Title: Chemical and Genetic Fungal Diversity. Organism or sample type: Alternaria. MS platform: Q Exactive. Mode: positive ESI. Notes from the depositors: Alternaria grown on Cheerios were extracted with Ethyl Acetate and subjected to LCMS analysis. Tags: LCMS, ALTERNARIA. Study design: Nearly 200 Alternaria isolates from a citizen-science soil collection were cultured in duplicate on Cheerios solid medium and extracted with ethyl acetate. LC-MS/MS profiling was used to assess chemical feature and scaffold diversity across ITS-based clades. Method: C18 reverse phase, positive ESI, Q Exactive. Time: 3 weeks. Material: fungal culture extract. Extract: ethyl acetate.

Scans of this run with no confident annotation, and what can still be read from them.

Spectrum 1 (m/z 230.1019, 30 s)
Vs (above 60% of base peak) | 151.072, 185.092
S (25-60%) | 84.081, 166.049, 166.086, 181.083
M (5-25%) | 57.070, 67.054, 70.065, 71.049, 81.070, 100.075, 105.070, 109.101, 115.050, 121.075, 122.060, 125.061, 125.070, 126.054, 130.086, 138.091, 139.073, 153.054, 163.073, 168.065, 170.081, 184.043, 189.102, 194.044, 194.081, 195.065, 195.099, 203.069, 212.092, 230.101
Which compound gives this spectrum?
The ion is C10H16NO5+. A better scan would help confirm this.

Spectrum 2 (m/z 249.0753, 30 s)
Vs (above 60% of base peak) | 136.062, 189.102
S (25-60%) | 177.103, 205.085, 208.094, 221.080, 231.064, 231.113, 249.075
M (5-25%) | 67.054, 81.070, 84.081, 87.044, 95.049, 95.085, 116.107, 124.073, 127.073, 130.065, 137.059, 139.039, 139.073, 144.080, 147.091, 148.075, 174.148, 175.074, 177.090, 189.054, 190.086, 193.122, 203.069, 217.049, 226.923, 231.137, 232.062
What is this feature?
Precursor loses H2O to 231.064, CO to 221.080, CO2 to 205.085, CH2O2 to 203.069. Low-mass fragments fit 144.080 C10H10N+, 139.039 C7H7O3+, 130.065 C9H8N+, 116.107 C6H14NO+, 95.085 C7H11+, 95.049 C6H7O+, 87.044 C4H7O2+, 84.081 C5H10N+, 81.070 C6H9+, 67.054 C5H7+.

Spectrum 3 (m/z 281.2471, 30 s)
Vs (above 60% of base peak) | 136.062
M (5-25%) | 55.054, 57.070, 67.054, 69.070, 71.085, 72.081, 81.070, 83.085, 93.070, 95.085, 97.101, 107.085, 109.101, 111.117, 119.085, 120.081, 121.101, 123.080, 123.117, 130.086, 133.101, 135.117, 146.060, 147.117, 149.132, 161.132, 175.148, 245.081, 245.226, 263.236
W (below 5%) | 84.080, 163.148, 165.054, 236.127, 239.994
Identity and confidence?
Precursor loses H2O to 263.236, 2 H2O to 245.226. Low-mass fragments fit 149.132 C11H17+, 135.117 C10H15+, 123.117 C9H15+, 111.117 C8H15+, 109.101 C8H13+, 107.085 C8H11+, 97.101 C7H13+, 95.085 C7H11+, 93.070 C7H9+, 83.085 C6H11+, 81.070 C6H9+, 72.081 C4H10N+, 71.085 C5H11+, 69.070 C5H9+, 67.054 C5H7+, 57.070 C4H9+, 55.054 C4H7+.

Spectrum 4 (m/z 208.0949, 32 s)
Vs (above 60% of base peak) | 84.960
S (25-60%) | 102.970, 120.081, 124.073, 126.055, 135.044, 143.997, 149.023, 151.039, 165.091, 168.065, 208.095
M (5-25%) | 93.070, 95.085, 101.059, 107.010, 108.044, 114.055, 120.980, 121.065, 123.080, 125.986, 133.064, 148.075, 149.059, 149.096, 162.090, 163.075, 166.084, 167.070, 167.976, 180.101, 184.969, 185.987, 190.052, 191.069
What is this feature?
Precursor loses NH3 to 191.069, C2H2O to 166.084, CH2O2 to 162.090, C2H4O2 to 148.075. Low-mass fragments fit 168.065 C8H10NO3+, 149.096 C10H13O+, 126.055 C6H8NO2+, 123.080 C8H11O+, 121.065 C8H9O+, 120.081 C8H10N+, 114.055 C5H8NO2+, 108.044 C6H6NO+, 101.059 C5H9O2+, 95.085 C7H11+, 93.070 C7H9+. Commonly read as 120.081 (phenylalanine immonium), though other structures fit.

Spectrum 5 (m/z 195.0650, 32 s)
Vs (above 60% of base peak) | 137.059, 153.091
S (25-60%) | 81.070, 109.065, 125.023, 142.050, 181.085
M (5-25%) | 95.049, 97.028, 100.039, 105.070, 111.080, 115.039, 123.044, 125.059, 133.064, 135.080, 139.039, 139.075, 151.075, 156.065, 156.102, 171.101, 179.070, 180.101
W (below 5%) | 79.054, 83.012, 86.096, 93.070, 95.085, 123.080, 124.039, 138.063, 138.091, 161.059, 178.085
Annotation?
Ion C10H11O4+, likely [M+H]+ of C10H10O4; structure open.
Fragment ions: 151.075: C9H11O2+ (loss of CO2) | 139.075: C8H11O2+ (loss of C2O2) | 139.039: C7H7O3+ (loss of C3H4O) | 137.059: C8H9O2+ (loss of C2H2O2) | 133.064: C9H9O+ (loss of CH2O3) | 125.059: C7H9O2+ (loss of C3H2O2) | 125.023: C6H5O3+ (loss of C4H6O) | 123.044: C7H7O2+ (loss of C3H4O2) | 115.039: C5H7O3+ (loss of C5H4O) | 111.080: C7H11O+ (loss of C3O3) | 109.065: C7H9O+ (loss of C3H2O3) | 105.070: C8H9+ (loss of C2H2O4) | 97.028: C5H5O2+ (loss of C5H6O2) | 95.085: C7H11+ (loss of C3O4) | 95.049: C6H7O+ | 93.070: C7H9+ | 83.012: C4H3O2+ | 81.070: C6H9+ | 79.054: C6H7+

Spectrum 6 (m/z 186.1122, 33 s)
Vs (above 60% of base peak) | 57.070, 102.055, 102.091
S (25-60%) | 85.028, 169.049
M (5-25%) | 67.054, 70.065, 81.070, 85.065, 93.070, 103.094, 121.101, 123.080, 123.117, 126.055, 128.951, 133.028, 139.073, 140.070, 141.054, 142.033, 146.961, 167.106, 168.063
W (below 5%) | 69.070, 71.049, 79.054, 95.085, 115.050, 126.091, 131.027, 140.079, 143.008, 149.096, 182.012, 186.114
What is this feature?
Ion C9H16NO3+, likely [M+H]+ of C9H15NO3; structure open.
Candidates for C9H15NO3 [M+H]+, with the chance of each: CC(=O)CC(=O)NC(=O)CC(C)C (in silico), p=7% | 2-methyl-N-(3-oxobutanoyl)butanamide, CCC(C)C(=O)NC(=O)CC(C)=O, p=6% | N-(3-oxobutanoyl)pentanamide, CCCCC(=O)NC(=O)CC(C)=O, p=4% | something else, p=83%
Fragment ions: 186.114: precursor | 141.054: C7H9O3+ (loss of C2H7N) | 140.070: C7H10NO2+ (loss of C2H6O) | 126.091: C7H12NO+ (loss of C2H4O2) | 126.055: C6H8NO2+ (loss of C3H8O) | 123.080: C8H11O+ (loss of CH5NO2) | 102.091: C5H12NO+ (loss of C4H4O2) | 102.055: C4H8NO2+ (loss of C5H8O) | 95.085: C7H11+ (loss of C2H5NO3) | 93.070: C7H9+ (loss of C2H7NO3) | 85.065: C5H9O+ | 85.028: C4H5O2+ | 81.070: C6H9+ | 79.054: C6H7+ | 71.049: C4H7O+ | 70.065: C4H8N+ | 67.054: C5H7+ | 57.070: C4H9+

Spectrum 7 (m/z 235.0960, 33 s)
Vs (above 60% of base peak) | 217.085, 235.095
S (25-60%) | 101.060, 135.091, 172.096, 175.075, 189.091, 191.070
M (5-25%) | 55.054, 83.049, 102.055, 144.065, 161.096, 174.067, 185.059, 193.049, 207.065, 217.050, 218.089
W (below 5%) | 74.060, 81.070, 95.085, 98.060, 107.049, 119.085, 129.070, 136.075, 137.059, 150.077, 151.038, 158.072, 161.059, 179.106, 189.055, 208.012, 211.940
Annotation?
Ion C13H15O4+, likely [M+H]+ of C13H14O4; structure open.
Fragment ions: 235.095: precursor | 217.085: C13H13O3+ (loss of H2O) | 207.065: C11H11O4+ (loss of C2H4) | 193.049: C10H9O4+ (loss of C3H6) | 191.070: C11H11O3+ (loss of C2H4O) | 189.091: C12H13O2+ (loss of CH2O2) | 185.059: C12H9O2+ (loss of CH6O2) | 175.075: C11H11O2+ (loss of C2H4O2) | 161.096: C11H13O+ (loss of C2H2O3) | 161.059: C10H9O2+ (loss of C3H6O2) | 129.070: C10H9+ | 107.049: C7H7O+ | 101.060: C5H9O2+ | 83.049: C5H7O+ | 55.054: C4H7+

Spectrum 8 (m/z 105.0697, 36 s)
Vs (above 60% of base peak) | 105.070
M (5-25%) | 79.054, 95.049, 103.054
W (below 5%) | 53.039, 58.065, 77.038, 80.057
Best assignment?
The ion is C8H9+.

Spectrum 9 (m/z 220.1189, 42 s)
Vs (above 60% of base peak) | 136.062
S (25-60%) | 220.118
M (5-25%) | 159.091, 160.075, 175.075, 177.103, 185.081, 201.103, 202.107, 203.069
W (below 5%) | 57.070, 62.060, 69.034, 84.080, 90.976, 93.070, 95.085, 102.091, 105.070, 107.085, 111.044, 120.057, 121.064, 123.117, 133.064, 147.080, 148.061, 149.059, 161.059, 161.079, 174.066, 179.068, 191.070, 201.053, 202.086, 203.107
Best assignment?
Tentatively Zeatin, CC(=CCNc1nc[nH]c2ncnc1-2)CO (C10H13N5O, [M+H]+).
Candidates for C10H13N5O [M+H]+, with the chance of each: Zeatin, CC(=CCNc1nc[nH]c2ncnc1-2)CO, p=63% | something else, p=37%
Fragment ions: 220.118: precursor | 202.107: C10H12N5+ (loss of H2O) | 185.081: C10H9N4+ (loss of H2O + NH3) | 136.062: C5H6N5+ (loss of C5H8O)

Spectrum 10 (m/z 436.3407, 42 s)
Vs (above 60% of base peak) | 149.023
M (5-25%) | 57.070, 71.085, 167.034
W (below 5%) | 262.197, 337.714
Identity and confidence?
Ion C26H46NO4+, likely [M+NH4]+ of C26H42O4; structure open.
Candidates for C26H42O4 [M+NH4]+, with the chance of each: Dinonyl phthalate, CCCCCCCCCOC(=O)c1ccccc1C(=O)OCCCCCCCCC, p=11% | Octyl decyl phthalate, CCCCCCCCCCOC(=O)c1ccccc1C(=O)OCCCCCCCC, p=5% | 1-O-heptyl 2-O-undecyl benzene-1,2-dicarboxylate, CCCCCCCCCCCOC(=O)c1ccccc1C(=O)OCCCCCCC, p=4% | bis(2-ethylheptyl) benzene-1,2-dicarboxylate, CCCCCC(CC)COC(=O)c1ccccc1C(=O)OCC(CC)CCCCC, p=3% | something else, p=77%
Fragment ions: 167.034: C8H7O4+ | 149.023: C8H5O3+ | 71.085: C5H11+ | 57.070: C4H9+

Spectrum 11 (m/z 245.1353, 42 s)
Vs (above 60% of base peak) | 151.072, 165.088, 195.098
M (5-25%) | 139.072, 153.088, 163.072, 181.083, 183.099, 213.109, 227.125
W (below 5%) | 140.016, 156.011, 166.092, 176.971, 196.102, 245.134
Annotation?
Ion formula probably C8H17N6O3+.
Candidates for C8H16N6O3 [M+H]+, with the chance of each: COCNc1nc(NCO)nc(NCOC)n1, p=30% | COCN(COC)c1nc(N)nc(NCO)n1, p=18% | something else, p=52%
Fragment ions: 245.134: precursor | 227.125: C8H15N6O2+ (loss of H2O) | 213.109: C7H13N6O2+ (loss of CH4O) | 195.098: C7H11N6O+ (loss of CH6O2) | 183.099: C6H11N6O+ (loss of C2H6O2) | 181.083: C6H9N6O+ (loss of C2H8O2) | 165.088: C6H9N6+ (loss of C2H8O3) | 163.072: C6H7N6+ (loss of C2H10O3)

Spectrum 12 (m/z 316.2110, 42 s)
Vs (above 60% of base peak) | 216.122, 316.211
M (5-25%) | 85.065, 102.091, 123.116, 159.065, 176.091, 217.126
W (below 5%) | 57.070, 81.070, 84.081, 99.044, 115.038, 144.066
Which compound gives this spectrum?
Tentatively COC(=O)CCC(=O)OCCN1C(C)(C)CC(O)CC1(C)C (C16H29NO5, [M+H]+).
Candidates for C16H29NO5 [M+H]+, with the chance of each: COC(=O)CCC(=O)OCCN1C(C)(C)CC(O)CC1(C)C, p=66% | C=C(CC(=O)OC)OOCCN1C(C)(C)CC(O)CC1(C)C, p=6% | COC(=O)CCC(=O)OCCN1C(C)(C)CCC(O)C1(C)C, p=3% | something else, p=25%
Fragment ions: 316.211: precursor | 216.122: C10H18NO4+ | 176.091: C7H14NO4+ | 159.065: C7H11O4+ | 123.116: C9H15+ | 115.038: C5H7O3+ | 102.091: C5H12NO+ | 85.065: C5H9O+

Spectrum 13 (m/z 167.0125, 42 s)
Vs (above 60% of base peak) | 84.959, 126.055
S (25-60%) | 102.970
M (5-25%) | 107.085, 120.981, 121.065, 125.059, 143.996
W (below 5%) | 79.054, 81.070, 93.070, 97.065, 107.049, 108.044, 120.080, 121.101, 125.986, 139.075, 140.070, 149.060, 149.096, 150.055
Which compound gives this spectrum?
Likely calcium adduct ion: CaC5H7N2O2+.

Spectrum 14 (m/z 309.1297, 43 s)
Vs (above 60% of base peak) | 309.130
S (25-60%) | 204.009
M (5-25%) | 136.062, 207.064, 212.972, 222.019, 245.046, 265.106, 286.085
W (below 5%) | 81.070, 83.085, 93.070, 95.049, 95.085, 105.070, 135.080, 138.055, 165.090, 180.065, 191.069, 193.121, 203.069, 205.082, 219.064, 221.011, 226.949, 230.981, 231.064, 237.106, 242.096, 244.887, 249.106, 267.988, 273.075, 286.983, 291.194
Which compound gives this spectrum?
The ion is C12H17N6O4+. A better scan would help confirm this.

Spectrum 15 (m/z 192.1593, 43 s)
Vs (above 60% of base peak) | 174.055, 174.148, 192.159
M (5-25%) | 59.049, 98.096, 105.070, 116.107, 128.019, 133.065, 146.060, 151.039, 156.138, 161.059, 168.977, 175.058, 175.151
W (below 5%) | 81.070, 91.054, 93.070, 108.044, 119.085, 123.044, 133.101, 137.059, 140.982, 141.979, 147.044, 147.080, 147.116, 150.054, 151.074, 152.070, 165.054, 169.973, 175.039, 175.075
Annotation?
Tentatively Triisopropanolamine, CC(O)CN(CC(C)O)CC(C)O or a related isomer (C9H21NO3, [M+H]+).
Candidates for C9H21NO3 [M+H]+, with the chance of each: Triisopropanolamine, CC(O)CN(CC(C)O)CC(C)O, p=49% | 1-[2-hydroxypropan-2-yl(1-hydroxypropyl)amino]propan-1-ol, CCC(O)N(C(O)CC)C(C)(C)O, p=5% | something else, p=46%
Fragment ions: 192.159: precursor | 174.148: C9H20NO2+ (loss of H2O) | 156.138: C9H18NO+ (loss of 2 H2O) | 116.107: C6H14NO+ (loss of C3H8O2) | 105.070: C8H9+ (loss of CH13NO3) | 98.096: C6H12N+ (loss of C3H10O3) | 81.070: C6H9+ | 59.049: C3H7O+

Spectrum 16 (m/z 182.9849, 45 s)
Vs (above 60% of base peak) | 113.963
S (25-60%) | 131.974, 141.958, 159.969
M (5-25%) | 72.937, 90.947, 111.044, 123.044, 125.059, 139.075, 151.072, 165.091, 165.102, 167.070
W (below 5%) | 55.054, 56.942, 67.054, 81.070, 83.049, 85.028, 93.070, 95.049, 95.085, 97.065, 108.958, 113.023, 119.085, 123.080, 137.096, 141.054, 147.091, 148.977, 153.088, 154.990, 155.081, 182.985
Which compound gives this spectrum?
Likely iron adduct ion: FeC5H7N2O2+. A better scan would help confirm this.
